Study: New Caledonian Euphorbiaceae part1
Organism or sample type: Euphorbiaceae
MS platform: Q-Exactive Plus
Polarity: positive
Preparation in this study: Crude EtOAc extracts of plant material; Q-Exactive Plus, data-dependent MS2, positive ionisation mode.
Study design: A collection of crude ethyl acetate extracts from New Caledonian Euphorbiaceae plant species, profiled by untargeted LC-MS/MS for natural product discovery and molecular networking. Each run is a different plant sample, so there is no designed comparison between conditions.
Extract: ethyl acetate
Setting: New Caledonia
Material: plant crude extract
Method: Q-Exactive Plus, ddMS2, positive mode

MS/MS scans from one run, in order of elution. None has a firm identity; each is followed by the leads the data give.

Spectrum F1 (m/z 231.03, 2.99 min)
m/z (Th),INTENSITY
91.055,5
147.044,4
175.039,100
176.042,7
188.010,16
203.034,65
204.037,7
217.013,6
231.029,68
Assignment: Not annotated.

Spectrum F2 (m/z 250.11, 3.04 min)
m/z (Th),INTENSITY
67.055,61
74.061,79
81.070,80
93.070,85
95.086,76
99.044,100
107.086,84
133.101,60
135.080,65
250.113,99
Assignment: Small ions: 133.101 C10H13+, 107.086 C8H11+, 95.086 C7H11+, 93.070 C7H9+, 81.070 C6H9+, 74.061 C3H8NO+, 67.055 C5H7+.

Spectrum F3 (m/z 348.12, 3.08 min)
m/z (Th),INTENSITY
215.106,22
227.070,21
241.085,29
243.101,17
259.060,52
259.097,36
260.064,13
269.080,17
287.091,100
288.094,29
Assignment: Unassigned.

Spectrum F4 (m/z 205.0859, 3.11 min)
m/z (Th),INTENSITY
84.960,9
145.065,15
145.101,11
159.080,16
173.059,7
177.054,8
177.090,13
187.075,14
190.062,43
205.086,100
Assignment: Small ions: 145.101 C11H13+.

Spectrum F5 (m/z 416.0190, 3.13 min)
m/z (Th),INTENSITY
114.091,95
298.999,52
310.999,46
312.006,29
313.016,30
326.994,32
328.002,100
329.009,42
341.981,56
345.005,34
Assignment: Likely metal adduct ion.

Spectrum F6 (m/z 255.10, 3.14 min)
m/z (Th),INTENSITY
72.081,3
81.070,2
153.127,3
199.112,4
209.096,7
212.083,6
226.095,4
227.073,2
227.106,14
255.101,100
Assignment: Small ions: 81.070 C6H9+, 72.081 C4H10N+.

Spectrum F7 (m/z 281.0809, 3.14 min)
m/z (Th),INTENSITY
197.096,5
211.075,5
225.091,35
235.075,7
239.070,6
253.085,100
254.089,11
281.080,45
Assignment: Unassigned.

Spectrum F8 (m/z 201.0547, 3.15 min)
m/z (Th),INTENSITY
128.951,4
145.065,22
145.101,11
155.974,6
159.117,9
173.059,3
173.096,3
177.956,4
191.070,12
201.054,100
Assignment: Unknown.

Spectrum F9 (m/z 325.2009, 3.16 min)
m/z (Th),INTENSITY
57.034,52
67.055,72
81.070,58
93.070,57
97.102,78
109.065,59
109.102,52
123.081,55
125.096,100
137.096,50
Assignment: Small ions: 109.102 C8H13+, 97.102 C7H13+, 93.070 C7H9+, 81.070 C6H9+, 67.055 C5H7+, 57.034 C3H5O+.

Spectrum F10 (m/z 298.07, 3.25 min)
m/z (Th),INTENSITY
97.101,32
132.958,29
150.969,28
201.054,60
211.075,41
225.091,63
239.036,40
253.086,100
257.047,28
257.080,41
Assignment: Small ions: 97.101 C7H13+.

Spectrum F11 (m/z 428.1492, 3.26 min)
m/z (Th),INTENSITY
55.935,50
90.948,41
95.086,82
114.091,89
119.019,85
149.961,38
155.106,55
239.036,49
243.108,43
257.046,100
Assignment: Small ions: 95.086 C7H11+.

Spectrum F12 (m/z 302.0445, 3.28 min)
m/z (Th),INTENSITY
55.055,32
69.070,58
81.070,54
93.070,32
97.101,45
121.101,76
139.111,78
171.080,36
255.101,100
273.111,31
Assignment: Small ions: 97.101 C7H13+, 93.070 C7H9+, 81.070 C6H9+, 69.070 C5H9+, 55.055 C4H7+.

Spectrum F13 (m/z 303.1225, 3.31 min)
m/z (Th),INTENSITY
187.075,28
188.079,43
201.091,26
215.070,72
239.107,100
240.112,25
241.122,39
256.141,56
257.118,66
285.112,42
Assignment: No annotation.

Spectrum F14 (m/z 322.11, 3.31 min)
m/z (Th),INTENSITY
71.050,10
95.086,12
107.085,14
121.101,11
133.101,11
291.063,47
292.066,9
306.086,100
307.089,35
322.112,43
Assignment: Small ions: 133.101 C10H13+, 121.101 C9H13+, 107.085 C8H11+, 95.086 C7H11+, 71.050 C4H7O+.

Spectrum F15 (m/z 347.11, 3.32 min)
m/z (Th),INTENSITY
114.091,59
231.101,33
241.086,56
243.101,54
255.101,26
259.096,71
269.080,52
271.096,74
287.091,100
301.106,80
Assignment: Unassigned.

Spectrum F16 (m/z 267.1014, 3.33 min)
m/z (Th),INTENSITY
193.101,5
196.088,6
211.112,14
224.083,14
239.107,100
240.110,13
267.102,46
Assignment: No annotation.

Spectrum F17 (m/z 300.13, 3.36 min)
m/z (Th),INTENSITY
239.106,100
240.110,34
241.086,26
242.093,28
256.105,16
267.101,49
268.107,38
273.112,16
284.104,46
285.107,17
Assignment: Likely metal adduct ion.

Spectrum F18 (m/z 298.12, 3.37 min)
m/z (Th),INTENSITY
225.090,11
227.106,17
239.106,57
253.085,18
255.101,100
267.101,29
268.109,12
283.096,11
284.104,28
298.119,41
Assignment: Not annotated.

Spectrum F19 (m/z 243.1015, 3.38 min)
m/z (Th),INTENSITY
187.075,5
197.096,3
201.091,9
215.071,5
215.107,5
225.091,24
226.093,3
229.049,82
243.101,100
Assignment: Unassigned.

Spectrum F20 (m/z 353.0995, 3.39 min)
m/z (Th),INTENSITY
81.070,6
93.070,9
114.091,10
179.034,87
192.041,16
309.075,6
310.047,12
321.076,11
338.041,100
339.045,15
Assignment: Small ions: 93.070 C7H9+, 81.070 C6H9+.

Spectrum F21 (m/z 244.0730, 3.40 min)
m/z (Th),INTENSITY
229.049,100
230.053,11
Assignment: Not annotated.

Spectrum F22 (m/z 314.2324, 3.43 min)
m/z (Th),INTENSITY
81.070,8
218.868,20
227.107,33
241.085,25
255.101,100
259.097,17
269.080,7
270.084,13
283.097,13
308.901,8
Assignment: Small ions: 81.070 C6H9+.

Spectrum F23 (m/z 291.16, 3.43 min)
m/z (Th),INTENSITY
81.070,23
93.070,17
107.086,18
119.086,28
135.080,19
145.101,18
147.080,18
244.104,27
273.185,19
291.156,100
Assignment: Small ions: 145.101 C11H13+, 119.086 C9H11+, 107.086 C8H11+, 93.070 C7H9+, 81.070 C6H9+.

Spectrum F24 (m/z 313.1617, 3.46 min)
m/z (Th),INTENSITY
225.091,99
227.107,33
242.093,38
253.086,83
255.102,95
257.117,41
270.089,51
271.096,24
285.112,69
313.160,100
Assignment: No confident match or formula.

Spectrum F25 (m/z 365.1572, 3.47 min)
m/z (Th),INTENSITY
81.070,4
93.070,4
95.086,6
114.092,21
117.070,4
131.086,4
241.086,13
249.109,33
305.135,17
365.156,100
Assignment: Small ions: 131.086 C10H11+, 117.070 C9H9+, 95.086 C7H11+, 93.070 C7H9+, 81.070 C6H9+.

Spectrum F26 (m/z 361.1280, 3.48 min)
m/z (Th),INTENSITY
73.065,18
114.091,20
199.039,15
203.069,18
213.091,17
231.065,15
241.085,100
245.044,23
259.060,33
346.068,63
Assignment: Small ions: 73.065 C4H9O+.

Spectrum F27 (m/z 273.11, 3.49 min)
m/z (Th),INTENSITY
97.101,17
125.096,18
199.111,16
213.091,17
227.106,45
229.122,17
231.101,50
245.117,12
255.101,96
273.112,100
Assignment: Small ions: 97.101 C7H13+.

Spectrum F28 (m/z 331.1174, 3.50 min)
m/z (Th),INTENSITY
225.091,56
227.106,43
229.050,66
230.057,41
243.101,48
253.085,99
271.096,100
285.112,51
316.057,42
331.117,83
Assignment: Unassigned.

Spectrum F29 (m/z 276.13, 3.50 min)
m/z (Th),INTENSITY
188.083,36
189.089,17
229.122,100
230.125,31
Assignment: C16H19O4+; most likely C16H18O4 as [M+H]+. No structure assigned. What was isolated is the M+1 isotope of that ion.

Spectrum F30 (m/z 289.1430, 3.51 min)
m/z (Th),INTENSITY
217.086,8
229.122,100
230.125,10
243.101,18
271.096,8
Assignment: Unknown.

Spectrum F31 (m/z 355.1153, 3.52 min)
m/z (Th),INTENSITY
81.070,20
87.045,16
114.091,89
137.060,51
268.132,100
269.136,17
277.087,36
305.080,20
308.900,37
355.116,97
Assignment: Small ions: 87.045 C4H7O2+, 81.070 C6H9+.

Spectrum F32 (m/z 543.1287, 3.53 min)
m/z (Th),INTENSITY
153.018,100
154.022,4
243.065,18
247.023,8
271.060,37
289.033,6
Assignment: Unassigned.

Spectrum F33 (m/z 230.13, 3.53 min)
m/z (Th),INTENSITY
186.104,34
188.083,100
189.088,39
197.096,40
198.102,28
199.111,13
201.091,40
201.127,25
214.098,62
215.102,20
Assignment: Not annotated.

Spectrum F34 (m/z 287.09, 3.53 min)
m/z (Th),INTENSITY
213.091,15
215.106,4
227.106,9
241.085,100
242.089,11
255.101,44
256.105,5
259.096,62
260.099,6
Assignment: Unknown.
